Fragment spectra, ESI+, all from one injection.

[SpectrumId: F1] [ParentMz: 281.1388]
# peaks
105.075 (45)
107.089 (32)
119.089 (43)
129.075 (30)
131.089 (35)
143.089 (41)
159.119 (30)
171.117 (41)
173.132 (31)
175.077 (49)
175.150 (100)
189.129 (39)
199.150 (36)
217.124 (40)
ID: C15H21O5+; most likely C15H20O5 as [M+H]+. No structure assigned. tR 253 s.

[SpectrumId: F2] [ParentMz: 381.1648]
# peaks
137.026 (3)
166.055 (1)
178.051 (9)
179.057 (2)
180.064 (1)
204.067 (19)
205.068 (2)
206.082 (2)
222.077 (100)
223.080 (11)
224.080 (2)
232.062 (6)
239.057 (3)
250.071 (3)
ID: C18H25N2O7+; most likely C18H24N2O7 as [M+H]+. No structure assigned. tR 192 s.
Annotated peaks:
m/z 232.062 C12H10NO4+
m/z 222.077 C11H12NO4+
m/z 204.067 C11H10NO3+
m/z 178.051 C9H8NO3+

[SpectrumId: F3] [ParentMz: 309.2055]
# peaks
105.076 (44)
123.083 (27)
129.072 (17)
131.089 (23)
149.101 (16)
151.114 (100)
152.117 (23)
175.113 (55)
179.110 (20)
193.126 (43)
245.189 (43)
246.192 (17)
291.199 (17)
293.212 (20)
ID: The ion is C18H29O4+. This scan alone may not settle the call. Much of the strong signal is not assigned to this ion. tR 330 s.

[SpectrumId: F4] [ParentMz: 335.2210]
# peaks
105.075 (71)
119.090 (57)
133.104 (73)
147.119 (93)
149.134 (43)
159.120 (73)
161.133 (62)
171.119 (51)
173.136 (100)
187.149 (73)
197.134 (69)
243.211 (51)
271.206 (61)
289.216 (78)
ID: The ion is C20H31O4+. This scan alone may not settle the call. Much of the strong signal is not assigned to this ion. tR 259 s.

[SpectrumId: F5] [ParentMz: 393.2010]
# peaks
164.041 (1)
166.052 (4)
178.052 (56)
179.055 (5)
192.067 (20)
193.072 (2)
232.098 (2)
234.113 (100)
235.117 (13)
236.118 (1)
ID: Tentative composition C20H29N2O6+. tR 238 s.
Annotated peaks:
m/z 234.113 C13H16NO3+
m/z 192.067 C10H10NO3+
m/z 178.052 C9H8NO3+

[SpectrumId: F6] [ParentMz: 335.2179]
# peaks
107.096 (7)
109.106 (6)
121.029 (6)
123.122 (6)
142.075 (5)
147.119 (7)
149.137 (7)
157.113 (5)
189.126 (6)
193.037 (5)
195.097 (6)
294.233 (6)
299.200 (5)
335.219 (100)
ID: Tentative composition C18H32NaO4+. This scan alone may not settle the call. tR 330 s.

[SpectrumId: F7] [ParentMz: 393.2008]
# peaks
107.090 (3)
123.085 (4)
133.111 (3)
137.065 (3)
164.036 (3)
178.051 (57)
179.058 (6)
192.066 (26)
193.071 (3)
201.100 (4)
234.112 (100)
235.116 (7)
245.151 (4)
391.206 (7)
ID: Tentative composition C20H29N2O6+. tR 240 s.
Annotated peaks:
m/z 234.112 C13H16NO3+
m/z 192.066 C10H10NO3+
m/z 178.051 C9H8NO3+

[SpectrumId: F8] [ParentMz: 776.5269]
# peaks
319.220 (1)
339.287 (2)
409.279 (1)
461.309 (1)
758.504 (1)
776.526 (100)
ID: C38H71N7NaO8+; most likely C38H71N7O8 as [M+Na]+. No structure assigned. Another ion of the same compound would help confirm this. tR 360 s.
Annotated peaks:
m/z 776.526 C38H71N7NaO8+ (precursor)
m/z 319.220 C22H27N2+

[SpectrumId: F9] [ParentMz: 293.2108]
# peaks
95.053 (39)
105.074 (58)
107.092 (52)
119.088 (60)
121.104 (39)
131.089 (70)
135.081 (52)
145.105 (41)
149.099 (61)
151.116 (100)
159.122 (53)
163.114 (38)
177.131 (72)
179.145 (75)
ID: The ion is C18H29O3+. Much of the strong signal is not assigned to this ion. tR 318 s.

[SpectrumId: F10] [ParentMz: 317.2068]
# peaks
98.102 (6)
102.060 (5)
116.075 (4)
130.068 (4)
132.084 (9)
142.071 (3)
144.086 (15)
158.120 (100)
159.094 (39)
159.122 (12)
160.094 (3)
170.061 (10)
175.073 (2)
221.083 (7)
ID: The ion is C15H29N2O5+. This scan alone may not settle the call. Much of the strong signal is not assigned to this ion. tR 189 s.

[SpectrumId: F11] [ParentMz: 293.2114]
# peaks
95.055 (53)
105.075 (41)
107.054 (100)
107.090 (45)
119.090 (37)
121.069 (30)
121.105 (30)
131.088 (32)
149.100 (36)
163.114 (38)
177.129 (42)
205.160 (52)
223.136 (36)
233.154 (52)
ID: The ion is C18H29O3+. This scan alone may not settle the call. Much of the strong signal is not assigned to this ion. tR 315 s.

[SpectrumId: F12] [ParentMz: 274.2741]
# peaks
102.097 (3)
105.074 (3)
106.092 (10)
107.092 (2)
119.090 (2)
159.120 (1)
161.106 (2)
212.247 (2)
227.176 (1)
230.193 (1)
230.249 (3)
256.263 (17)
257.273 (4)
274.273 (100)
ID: No formula scored well. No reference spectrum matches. tR 296 s.

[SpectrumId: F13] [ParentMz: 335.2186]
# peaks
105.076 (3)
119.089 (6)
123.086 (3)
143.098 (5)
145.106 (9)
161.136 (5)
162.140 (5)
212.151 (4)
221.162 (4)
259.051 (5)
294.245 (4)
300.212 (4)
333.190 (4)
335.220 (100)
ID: Tentative composition C18H32NaO4+. This scan alone may not settle the call. tR 326 s.

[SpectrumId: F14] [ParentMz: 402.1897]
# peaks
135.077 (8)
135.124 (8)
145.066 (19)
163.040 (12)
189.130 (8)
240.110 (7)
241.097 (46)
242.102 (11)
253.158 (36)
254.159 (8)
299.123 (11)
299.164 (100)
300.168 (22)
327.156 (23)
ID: Tentative composition C22H28NO6+. tR 249 s.
Annotated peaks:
m/z 299.164 C19H23O3+
m/z 253.158 C18H21O+
m/z 189.130 C13H17O+
m/z 163.040 C9H7O3+
m/z 145.066 C10H9O+

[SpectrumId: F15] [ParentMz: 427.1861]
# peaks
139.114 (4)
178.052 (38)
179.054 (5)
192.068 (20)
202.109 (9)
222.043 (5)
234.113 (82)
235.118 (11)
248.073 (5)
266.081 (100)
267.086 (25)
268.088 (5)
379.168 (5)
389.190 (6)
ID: C23H27N2O6+; most likely C23H26N2O6 as [M+H]+. No structure assigned. This scan alone may not settle the call. tR 237 s.
Annotated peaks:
m/z 379.168 C22H23N2O4+ loss of CH4O2
m/z 266.081 C13H14O6+•
m/z 248.073 C16H10NO2+
m/z 234.113 C13H16NO3+
m/z 202.109 C9H16NO4+
m/z 192.068 C10H10NO3+
m/z 178.052 C9H8NO3+

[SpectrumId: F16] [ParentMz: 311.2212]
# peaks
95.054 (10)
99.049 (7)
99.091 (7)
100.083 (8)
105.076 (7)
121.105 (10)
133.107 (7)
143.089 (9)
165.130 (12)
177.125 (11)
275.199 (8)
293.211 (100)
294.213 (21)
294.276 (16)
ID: C18H31O4+; most likely C18H30O4 as [M+H]+. No structure assigned. tR 340 s.
Annotated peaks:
m/z 293.211 C18H29O3+ loss of H2O

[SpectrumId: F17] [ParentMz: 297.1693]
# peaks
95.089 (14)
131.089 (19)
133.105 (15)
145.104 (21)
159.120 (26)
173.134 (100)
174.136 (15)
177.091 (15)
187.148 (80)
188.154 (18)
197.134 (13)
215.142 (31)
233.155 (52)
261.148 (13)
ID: Tentative composition C16H25O5+. This scan alone may not settle the call. tR 211 s.

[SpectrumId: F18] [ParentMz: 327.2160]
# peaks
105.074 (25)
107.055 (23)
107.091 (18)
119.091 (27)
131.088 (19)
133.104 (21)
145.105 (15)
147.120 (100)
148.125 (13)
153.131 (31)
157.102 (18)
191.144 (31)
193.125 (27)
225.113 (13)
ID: Tentative composition C18H31O5+. This scan alone may not settle the call. Much of the strong signal is not assigned to this ion. tR 321 s.

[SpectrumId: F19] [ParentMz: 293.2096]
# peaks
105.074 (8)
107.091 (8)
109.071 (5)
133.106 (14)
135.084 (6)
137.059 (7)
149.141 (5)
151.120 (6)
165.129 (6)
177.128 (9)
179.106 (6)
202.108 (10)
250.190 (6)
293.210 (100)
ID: Tentative composition C18H29O3+. tR 349 s.

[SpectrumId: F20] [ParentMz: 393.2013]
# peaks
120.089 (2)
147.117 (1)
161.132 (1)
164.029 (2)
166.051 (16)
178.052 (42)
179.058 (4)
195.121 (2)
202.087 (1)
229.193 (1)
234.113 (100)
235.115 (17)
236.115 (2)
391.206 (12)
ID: Tentative composition C20H29N2O6+. tR 230 s.
Annotated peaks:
m/z 234.113 C13H16NO3+
m/z 178.052 C9H8NO3+
m/z 166.051 C8H8NO3+

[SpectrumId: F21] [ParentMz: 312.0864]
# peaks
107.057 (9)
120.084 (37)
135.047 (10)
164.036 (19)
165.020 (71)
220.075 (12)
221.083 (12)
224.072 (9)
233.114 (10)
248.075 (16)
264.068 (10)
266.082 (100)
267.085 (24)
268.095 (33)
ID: C17H14NO5+; most likely C17H13NO5 as [M+H]+. No structure assigned. This scan alone may not settle the call. tR 226 s.
Annotated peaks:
m/z 266.082 C16H12NO3+ loss of CH2O2
m/z 264.068 C16H10NO3+ loss of CH4O2
m/z 224.072 C14H10NO2+ loss of C3H4O3
m/z 165.020 C8H5O4+
m/z 164.036 C8H6NO3+
Ranked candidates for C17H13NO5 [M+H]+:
Phthalyltyrosine, O=C(O)C(Cc1ccc(O)cc1)N1C(=O)c2ccccc2C1=O, p=15%
none of these, p=85%

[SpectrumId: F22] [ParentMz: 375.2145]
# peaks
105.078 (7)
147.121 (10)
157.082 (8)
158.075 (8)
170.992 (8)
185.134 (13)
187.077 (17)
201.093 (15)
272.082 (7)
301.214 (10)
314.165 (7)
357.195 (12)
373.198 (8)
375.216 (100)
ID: Tentative composition C20H32NaO5+. This scan alone may not settle the call. tR 288 s.

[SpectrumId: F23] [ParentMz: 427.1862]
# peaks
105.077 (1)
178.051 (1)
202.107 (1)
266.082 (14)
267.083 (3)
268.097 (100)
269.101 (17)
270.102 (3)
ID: Tentative composition C23H27N2O6+. tR 241 s.
Annotated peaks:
m/z 268.097 C16H14NO3+
m/z 266.082 C16H12NO3+

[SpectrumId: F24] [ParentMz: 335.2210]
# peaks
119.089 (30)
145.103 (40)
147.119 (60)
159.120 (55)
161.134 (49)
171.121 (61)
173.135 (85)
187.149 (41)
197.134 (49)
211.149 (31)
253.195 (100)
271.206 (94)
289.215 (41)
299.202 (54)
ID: The ion is C20H31O4+. Another ion of the same compound would help confirm this. Much of the strong signal is not assigned to this ion. tR 270 s.

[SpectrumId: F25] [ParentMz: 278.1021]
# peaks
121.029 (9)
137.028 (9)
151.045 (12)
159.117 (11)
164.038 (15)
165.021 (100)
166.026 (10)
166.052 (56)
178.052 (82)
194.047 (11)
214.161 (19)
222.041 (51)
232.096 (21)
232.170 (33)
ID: Tentative composition C14H16NO5+. This scan alone may not settle the call. Much of the strong signal is not assigned to this ion. tR 220 s.

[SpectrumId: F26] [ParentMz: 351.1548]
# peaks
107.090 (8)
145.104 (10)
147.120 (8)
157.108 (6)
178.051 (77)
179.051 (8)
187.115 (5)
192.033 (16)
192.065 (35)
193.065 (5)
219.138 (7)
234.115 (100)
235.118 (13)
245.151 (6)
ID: Tentative composition C17H23N2O6+. This scan alone may not settle the call. tR 203 s.
Annotated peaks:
m/z 234.115 C13H16NO3+
m/z 219.138 C14H19O2+
m/z 193.065 C14H9O+
m/z 192.065 C10H10NO3+
m/z 178.051 C9H8NO3+

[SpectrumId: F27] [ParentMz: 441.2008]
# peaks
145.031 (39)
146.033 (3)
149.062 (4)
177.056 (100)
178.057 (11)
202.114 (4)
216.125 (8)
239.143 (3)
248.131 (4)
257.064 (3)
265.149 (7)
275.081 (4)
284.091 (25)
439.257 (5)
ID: Tentatively Diferuloyl putrescine, COc1cc(C=CC(=O)NCCCCNC(=O)C=Cc2ccc(O)c(OC)c2)ccc1O or a related isomer (C24H28N2O6, [M+H]+). This scan alone may not settle the call. tR 217 s.
Annotated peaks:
m/z 216.125 C10H18NO4+
m/z 177.056 C10H9O3+
Ranked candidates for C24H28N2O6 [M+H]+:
Diferuloyl putrescine, COc1cc(C=CC(=O)NCCCCNC(=O)C=Cc2ccc(O)c(OC)c2)ccc1O, p=35%
none of these, p=65%

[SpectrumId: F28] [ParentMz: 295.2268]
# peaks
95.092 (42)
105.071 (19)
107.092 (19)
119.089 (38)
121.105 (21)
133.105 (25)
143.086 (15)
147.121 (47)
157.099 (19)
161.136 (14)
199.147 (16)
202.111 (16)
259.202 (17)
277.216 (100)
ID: The ion is C18H31O3+. Much of the strong signal is not assigned to this ion. tR 289 s.

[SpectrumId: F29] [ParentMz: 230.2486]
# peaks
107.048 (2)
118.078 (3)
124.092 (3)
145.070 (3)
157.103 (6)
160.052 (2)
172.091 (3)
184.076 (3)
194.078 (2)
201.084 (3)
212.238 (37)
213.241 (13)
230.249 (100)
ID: Tentative composition C14H32NO+. This scan alone may not settle the call. tR 315 s.
Annotated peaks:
m/z 230.249 C14H32NO+ (precursor)
m/z 212.238 C14H30N+ loss of H2O
Ranked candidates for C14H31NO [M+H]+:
12-(dimethylamino)dodecan-6-ol, CCCCCC(O)CCCCCCN(C)C, p=8%
12-(dimethylamino)dodecan-2-ol, CC(O)CCCCCCCCCCN(C)C, p=3%
14-aminotetradecan-1-ol, NCCCCCCCCCCCCCCO, p=3%
none of these, p=86%

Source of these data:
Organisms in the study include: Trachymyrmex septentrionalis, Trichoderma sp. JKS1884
Mass spectrometer: maXis
Study design: Fungus gardens of the fungus-growing ant Trachymyrmex septentrionalis were treated with Trichoderma sp. JKS1884 or PBS control or left untreated (dry), with or without ants. Fungus garden and ant extracts were sampled at day 0, 2 and 4 to follow metabolite changes during colonization.
Time: day 4
Treatment: Trichoderma sp. JKS1884
Extract: dichloromethane:methanol 2:1
Material: fungus garden
Study: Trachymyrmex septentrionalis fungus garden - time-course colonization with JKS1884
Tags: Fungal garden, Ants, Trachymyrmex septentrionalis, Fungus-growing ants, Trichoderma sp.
